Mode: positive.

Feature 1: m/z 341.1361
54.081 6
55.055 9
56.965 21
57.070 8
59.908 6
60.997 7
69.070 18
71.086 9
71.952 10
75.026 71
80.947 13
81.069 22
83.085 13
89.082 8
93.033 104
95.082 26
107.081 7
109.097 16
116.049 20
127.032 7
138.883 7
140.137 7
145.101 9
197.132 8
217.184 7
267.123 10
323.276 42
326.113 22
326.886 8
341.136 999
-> Ion formula probably C18H22NaO5+. This ion alone may not settle the call. Eluted at 853 s.

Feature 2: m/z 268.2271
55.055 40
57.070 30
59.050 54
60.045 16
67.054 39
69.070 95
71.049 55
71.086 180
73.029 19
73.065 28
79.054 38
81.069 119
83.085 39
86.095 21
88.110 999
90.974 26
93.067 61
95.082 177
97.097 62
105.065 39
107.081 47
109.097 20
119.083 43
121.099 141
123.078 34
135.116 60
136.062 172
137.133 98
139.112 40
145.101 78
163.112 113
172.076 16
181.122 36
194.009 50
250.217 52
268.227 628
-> Ion formula probably C16H30NO2+. Much of the strong signal is not assigned to this ion. Eluted at 818 s.

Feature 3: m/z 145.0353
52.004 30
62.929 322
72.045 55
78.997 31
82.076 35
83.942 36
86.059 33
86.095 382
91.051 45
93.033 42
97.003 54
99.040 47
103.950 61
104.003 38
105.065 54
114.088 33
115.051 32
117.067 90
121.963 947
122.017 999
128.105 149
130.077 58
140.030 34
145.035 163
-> Fragments with one fitting formula: 72.045 C3H6NO+. Eluted at 857 s.

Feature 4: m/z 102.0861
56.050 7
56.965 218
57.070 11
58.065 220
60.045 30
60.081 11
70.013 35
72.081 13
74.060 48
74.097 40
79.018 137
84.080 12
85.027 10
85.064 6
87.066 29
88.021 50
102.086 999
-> Not annotated. Eluted at 833 s.

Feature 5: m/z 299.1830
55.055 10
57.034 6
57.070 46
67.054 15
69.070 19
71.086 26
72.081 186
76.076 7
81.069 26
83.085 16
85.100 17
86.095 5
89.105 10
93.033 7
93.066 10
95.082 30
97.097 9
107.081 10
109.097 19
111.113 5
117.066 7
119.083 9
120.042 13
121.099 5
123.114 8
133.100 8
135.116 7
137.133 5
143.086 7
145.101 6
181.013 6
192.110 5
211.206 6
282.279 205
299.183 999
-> Fragments with one fitting formula: 83.085 C6H11+, 81.069 C6H9+, 72.081 C4H10N+, 71.086 C5H11+, 69.070 C5H9+, 67.054 C5H7+. Eluted at 821 s.

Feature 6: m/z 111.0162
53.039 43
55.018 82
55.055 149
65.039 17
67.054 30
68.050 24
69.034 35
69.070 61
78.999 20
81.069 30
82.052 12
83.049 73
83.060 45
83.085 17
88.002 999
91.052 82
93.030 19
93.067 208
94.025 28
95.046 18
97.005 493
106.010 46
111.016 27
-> Not annotated. Eluted at 806 s.

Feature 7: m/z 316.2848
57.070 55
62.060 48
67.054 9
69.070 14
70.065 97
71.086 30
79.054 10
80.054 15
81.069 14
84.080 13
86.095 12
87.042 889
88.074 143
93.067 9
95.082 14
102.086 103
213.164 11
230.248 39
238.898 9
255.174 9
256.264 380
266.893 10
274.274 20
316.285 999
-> Losses from the precursor: C2H4O2 to 256.264. Fragments with one fitting formula: 70.065 C4H8N+. Eluted at 798 s.

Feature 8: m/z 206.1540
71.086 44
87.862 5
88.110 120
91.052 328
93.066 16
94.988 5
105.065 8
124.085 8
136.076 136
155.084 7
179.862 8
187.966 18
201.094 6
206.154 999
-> Ion formula probably C13H20NO+. The call may need more than this one scan. Eluted at 792 s.

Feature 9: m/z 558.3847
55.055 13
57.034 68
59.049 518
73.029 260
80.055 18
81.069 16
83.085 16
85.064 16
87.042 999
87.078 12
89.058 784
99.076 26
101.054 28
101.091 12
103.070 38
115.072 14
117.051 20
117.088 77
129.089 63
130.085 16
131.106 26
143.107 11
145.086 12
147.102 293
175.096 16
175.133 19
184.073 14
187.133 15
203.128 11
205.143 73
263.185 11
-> Ion formula probably C26H56NO11+. The call may need more than this one scan. Much of the strong signal is not assigned to this ion. Eluted at 827 s.

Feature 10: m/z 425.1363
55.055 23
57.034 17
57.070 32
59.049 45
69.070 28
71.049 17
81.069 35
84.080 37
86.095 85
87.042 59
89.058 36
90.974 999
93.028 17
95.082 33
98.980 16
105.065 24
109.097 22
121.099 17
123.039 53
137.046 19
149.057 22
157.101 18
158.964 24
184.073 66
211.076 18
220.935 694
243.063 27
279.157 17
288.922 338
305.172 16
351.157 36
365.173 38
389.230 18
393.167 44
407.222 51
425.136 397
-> Ion formula probably C22H26KO6+. This ion alone may not settle the call. Much of the strong signal is not assigned to this ion. Eluted at 831 s.

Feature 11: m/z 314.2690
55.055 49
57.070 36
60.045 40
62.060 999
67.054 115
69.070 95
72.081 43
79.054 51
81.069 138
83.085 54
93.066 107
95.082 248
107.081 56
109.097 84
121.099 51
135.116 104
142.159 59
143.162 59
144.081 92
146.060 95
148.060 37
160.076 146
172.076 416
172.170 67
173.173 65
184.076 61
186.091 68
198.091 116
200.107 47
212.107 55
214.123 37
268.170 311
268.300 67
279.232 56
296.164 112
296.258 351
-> Likely formula C18H35NO3 ([M+H]+, ion C18H36NO3+). Eluted at 815 s.

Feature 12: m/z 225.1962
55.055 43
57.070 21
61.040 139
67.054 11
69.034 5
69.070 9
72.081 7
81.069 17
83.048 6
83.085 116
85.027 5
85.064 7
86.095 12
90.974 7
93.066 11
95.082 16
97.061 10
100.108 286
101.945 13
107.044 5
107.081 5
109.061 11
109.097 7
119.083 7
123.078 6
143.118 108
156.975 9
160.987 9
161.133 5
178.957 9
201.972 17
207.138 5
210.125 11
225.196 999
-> Composition C13H25N2O+; not identified further. Class: Organic carbonic acids and derivatives. Confidence 1.00. Eluted at 803 s.
Fragment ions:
  55.055 = C4H7+
  57.070 = C4H9+
  81.069 = C6H9+
  83.085 = C6H11+
  86.095 = C5H12N+
  143.118 = C7H15N2O+ (loss of C6H10)
  225.196 = precursor

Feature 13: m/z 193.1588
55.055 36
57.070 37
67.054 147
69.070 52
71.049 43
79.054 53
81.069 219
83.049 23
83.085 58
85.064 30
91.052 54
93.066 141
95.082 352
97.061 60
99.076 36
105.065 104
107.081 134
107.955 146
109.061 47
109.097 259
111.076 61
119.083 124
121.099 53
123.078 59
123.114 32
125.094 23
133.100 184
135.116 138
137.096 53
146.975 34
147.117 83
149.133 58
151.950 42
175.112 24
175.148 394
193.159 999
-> Ion formula probably C13H21O+. The call may need more than this one scan. Eluted at 836 s.

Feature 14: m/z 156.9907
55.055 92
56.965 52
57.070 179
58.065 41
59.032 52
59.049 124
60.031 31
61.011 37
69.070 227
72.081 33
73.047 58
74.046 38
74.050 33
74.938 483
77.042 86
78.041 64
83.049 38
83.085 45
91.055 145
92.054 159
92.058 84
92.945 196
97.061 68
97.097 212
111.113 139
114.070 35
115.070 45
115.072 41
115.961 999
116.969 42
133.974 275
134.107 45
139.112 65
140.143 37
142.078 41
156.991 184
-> Likely inorganic or metal-containing ion. Confidence 0.80. Eluted at 812 s.

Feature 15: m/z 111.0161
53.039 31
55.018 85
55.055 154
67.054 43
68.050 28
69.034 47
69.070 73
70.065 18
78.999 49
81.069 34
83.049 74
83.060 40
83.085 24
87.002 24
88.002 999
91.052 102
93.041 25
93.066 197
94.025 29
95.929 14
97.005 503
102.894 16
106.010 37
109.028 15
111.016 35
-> Unassigned. Eluted at 828 s.

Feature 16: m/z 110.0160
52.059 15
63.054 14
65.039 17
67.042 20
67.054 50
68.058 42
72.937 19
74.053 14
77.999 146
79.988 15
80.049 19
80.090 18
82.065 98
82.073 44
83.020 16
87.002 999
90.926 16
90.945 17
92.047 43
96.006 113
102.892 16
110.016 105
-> Unassigned. Eluted at 834 s.

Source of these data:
Organism: Caenorhabditis elegans
Instrument: Q Exactive HF
Study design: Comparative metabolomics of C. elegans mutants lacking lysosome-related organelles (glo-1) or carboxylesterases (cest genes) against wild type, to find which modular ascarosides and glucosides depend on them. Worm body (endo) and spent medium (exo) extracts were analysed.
Genotype: cest-33 mutant
Method: positive ion mode
Material: spent medium (exo-metabolome)
Data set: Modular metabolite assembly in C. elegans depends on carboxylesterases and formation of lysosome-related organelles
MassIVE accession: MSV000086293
